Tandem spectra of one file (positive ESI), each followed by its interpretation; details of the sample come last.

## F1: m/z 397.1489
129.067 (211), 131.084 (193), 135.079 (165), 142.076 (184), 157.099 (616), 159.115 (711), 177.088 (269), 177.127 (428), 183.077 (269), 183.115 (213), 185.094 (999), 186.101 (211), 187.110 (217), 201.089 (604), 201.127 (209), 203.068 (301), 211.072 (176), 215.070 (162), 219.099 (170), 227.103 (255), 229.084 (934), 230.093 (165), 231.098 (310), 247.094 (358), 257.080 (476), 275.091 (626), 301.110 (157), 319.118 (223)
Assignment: Ion formula probably C19H25O9+. Retention time: 180 s.
Assigned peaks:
  131.084 C10H11+
  135.079 C9H11O+
  159.115 C12H15+
  177.127 C12H17O+
  185.094 C13H13O+
  187.110 C13H15O+
  201.089 C13H13O2+
  201.127 C14H17O+
  203.068 C12H11O3+
  215.070 C13H11O3+
  229.084 C14H13O3+
  247.094 C14H15O4+
  275.091 C15H15O5+
  319.118 C17H19O6+ (loss of C2H6O3)

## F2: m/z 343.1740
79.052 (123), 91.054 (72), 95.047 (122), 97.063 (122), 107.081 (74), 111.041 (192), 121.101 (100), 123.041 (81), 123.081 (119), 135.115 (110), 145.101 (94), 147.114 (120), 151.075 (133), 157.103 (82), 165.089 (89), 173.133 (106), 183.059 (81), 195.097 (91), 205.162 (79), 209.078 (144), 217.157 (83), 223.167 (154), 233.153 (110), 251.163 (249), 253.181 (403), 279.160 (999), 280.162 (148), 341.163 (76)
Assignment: Fragments with one fitting formula: 173.133 C13H17+, 145.101 C11H13+, 123.081 C8H11O+, 121.101 C9H13+, 107.081 C3H11N2O2+, 91.054 C7H7+. Retention time: 182 s.

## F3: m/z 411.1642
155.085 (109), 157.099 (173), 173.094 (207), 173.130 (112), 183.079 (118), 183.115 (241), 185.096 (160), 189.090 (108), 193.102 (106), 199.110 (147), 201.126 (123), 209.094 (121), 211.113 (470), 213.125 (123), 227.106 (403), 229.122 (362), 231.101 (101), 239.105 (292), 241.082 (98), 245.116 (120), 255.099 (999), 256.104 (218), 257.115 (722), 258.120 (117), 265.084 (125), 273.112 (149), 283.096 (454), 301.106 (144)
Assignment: Ion formula probably C20H27O9+. Retention time: 187 s.
Assigned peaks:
  155.085 C12H11+
  157.099 C12H13+
  183.079 C13H11O+
  185.096 C13H13O+
  189.090 C12H13O2+
  193.102 C15H13+
  199.110 C14H15O+
  201.126 C14H17O+
  211.113 C15H15O+
  227.106 C15H15O2+
  229.122 C15H17O2+
  231.101 C14H15O3+
  245.116 C15H17O3+
  257.115 C16H17O3+
  265.084 C17H13O3+
  273.112 C16H17O4+
  283.096 C17H15O4+
  301.106 C17H17O5+

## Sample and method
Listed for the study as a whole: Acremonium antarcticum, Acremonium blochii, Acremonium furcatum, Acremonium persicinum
Mass spectrometer: impact HD
Preparation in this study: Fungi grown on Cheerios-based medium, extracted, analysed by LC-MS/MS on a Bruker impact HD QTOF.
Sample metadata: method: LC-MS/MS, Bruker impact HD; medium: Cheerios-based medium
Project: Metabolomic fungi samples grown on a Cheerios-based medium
